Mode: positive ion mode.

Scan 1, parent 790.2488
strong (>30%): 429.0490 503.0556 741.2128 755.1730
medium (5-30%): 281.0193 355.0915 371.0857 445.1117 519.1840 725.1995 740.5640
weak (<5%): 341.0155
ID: Likely siloxane background ion. A better scan would help confirm this. Confidence 0.93. Retention 1030 s.

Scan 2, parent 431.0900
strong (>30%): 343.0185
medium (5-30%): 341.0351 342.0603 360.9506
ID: Likely inorganic or metal-containing ion. A better scan would help confirm this. Confidence 0.78. Retention 979 s.

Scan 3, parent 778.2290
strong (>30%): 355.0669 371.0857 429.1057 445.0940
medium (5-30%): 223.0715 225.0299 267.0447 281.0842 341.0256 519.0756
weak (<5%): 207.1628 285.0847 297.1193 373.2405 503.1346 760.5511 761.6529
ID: Likely siloxane background ion. A better scan would help confirm this. Confidence 0.93. Retention 1034 s.

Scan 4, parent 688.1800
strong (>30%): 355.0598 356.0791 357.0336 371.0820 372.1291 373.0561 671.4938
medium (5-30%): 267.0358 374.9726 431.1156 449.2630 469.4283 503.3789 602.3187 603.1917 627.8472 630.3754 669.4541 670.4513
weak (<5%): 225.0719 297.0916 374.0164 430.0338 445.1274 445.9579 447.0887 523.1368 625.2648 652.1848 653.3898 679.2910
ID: Likely siloxane background ion. A better scan would help confirm this. Confidence 0.93. Retention 971 s.

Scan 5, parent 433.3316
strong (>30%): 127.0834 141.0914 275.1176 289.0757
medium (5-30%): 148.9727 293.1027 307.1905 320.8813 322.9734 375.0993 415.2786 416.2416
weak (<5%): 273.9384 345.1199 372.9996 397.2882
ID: Tentative composition C27H45O4+. A better scan would help confirm this. Much of the strong signal is not assigned to this ion. Retention 1007 s.

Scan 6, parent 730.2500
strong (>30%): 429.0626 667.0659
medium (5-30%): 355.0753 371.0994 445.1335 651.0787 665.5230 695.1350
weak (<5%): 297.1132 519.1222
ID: Likely siloxane background ion. A better scan would help confirm this. Confidence 0.93. Retention 975 s.

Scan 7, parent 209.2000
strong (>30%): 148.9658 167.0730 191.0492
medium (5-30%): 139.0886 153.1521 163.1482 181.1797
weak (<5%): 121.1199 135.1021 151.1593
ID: Tentative composition C13H25N2+. A better scan would help confirm this. Much of the strong signal is not assigned to this ion. Retention 1015 s.

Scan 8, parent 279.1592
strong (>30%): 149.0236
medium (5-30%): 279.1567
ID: Ion C16H23O4+, likely [M+H]+ of C16H22O4; structure open. Likely class: Benzene and substituted derivatives. Confidence 0.84. Retention 973 s.
Fragment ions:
149.0236 C8H5O3+
279.1567 C16H23O4+ precursor
Ranked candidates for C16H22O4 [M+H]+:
Octyl hydrogen phthalate, CCCCCCCCOC(=O)c1ccccc1C(=O)O, p=25%
Diisobutyl phthalate, CC(C)COC(=O)c1ccccc1C(=O)OCC(C)C, p=6%
Dibutyl phthalate, CCCCOC(=O)c1ccccc1C(=O)OCCCC, p=5%
not listed, p=64%

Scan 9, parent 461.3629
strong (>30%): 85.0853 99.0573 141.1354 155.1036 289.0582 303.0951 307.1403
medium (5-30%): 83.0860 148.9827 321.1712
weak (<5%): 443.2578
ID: Tentative composition C29H49O4+. A better scan would help confirm this. Much of the strong signal is not assigned to this ion. Retention 1027 s.

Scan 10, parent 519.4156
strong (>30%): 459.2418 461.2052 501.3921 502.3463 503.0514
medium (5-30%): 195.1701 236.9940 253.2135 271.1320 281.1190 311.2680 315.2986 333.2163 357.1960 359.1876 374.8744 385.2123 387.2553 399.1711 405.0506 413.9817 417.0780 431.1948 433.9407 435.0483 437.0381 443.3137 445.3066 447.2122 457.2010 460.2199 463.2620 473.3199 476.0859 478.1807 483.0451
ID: Tentative composition C31H55N2O4+. A better scan would help confirm this. Much of the strong signal is not assigned to this ion. Retention 969 s.

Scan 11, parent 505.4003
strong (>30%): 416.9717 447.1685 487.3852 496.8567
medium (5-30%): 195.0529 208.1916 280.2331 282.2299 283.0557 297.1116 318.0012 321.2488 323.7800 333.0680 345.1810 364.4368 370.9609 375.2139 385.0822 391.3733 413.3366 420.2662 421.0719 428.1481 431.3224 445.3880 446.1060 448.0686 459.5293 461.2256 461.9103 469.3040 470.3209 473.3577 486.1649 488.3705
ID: Tentative composition C30H53N2O4+. Retention 998 s.

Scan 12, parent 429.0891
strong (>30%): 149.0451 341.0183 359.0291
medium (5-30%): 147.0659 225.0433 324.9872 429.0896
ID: Likely siloxane background ion. Confidence 0.95. Retention 976 s.

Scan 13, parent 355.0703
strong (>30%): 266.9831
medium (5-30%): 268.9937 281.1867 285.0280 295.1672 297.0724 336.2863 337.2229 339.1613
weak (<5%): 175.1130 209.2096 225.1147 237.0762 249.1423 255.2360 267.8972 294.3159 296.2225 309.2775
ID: Likely siloxane background ion. A better scan would help confirm this. Confidence 0.93. Retention 995 s.

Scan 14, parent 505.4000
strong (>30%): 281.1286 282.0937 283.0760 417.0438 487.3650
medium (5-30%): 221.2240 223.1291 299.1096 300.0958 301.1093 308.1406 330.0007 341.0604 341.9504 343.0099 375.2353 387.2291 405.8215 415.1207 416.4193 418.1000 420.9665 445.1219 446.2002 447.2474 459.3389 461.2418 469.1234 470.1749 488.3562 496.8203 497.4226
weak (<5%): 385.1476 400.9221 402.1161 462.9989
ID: Tentative composition C30H53N2O4+. A better scan would help confirm this. Much of the strong signal is not assigned to this ion. Retention 1031 s.

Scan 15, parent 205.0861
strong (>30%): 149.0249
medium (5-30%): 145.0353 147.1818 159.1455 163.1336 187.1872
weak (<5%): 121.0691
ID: Ion C12H13O3+, likely [M+H]+ of C12H12O3; structure open. Confidence 0.74. Retention 981 s.
Fragment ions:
149.0249 C8H5O3+ loss of C4H8

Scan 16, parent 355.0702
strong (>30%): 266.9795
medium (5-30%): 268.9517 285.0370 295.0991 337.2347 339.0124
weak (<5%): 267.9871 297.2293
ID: Likely siloxane background ion. A better scan would help confirm this. Confidence 0.93. Retention 1028 s.

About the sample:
MS platform: LTQ Velos ETD
Run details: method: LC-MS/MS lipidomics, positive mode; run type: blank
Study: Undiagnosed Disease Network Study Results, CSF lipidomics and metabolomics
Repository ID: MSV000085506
